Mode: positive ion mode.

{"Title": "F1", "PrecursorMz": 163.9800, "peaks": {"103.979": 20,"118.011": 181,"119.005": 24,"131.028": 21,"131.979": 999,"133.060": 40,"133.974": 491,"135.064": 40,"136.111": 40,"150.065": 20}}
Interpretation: Reads as inorganic or metal-containing ion. This scan alone may not settle the call. RT 19.2 min.

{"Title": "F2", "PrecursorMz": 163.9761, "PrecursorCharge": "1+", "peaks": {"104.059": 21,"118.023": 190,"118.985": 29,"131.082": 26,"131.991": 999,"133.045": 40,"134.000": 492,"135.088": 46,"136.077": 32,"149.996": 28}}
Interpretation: Reads as inorganic or metal-containing ion. This scan alone may not settle the call. RT 19.6 min.

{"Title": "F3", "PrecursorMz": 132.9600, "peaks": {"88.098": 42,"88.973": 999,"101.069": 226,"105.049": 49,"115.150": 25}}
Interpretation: Reads as inorganic or metal-containing ion. This scan alone may not settle the call. RT 19.2 min.

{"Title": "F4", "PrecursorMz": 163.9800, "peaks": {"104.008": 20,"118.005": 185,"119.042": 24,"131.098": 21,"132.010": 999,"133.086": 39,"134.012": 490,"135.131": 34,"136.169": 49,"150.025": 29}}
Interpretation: Reads as inorganic or metal-containing ion. This scan alone may not settle the call. RT 20.0 min.

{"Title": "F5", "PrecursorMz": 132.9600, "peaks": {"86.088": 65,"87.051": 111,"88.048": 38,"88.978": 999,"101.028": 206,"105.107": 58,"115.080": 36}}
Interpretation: Reads as inorganic or metal-containing ion. This scan alone may not settle the call. RT 19.6 min.

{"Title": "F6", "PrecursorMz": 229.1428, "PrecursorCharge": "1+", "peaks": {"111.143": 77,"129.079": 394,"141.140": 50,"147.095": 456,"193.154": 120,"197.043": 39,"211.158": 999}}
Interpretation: Composition C12H21O4+; not identified further. This scan alone may not settle the call. Some main peaks are unassigned, so the spectrum may be mixed. RT 20.0 min.

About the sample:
Mass spectrometer: LTQ Orbitrap Velos (Thermo Scientific)
Study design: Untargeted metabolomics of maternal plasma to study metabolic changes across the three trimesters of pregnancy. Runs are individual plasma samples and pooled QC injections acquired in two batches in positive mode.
Run type: pooled QC
Data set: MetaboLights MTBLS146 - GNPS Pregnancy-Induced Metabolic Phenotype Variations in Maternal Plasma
Keywords: Homo sapiens
